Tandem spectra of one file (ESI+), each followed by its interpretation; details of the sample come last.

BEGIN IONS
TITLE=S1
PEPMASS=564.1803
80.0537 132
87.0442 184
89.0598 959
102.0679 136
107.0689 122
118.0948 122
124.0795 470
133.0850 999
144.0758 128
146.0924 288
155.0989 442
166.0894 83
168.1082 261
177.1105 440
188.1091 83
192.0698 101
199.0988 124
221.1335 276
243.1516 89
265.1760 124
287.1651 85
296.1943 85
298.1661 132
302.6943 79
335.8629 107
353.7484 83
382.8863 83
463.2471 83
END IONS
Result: Low-mass fragments fit 144.0758 C5H10N3O2+, 89.0598 C4H9O2+, 87.0442 C4H7O2+. Possible markers: 89.0598 (polyethylene glycol unit). tR 4.3 min.

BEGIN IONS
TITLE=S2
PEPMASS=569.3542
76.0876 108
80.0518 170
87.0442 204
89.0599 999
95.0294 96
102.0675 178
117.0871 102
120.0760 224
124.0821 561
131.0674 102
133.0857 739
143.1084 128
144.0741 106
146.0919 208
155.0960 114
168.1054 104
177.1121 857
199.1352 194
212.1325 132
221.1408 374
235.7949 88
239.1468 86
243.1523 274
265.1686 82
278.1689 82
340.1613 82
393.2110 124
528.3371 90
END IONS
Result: Low-mass fragments fit 146.0919 C5H12N3O2+, 89.0599 C4H9O2+, 87.0442 C4H7O2+, 76.0876 C2H10N3+. Possible markers: 89.0599 (polyethylene glycol unit). tR 4.3 min.

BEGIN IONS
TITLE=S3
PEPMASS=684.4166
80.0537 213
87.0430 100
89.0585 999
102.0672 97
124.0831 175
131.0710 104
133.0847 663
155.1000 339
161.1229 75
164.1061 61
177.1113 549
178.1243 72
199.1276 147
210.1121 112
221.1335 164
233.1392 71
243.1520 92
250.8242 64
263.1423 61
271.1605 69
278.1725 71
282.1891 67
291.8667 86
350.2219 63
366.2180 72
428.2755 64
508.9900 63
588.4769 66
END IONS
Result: Tentative composition C30H63NNaO14+. This ion alone may not settle the call. tR 4.3 min.

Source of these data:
Source: Homo sapiens
Mass spectrometer: maXis impact HD
Preparation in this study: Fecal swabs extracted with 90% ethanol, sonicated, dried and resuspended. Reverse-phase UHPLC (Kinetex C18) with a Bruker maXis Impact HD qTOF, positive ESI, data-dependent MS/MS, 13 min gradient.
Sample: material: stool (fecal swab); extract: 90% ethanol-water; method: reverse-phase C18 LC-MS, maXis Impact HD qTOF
Project: American Gut Phase 1 - Metabolomics
Keywords: human, stool, fecal, metabolome
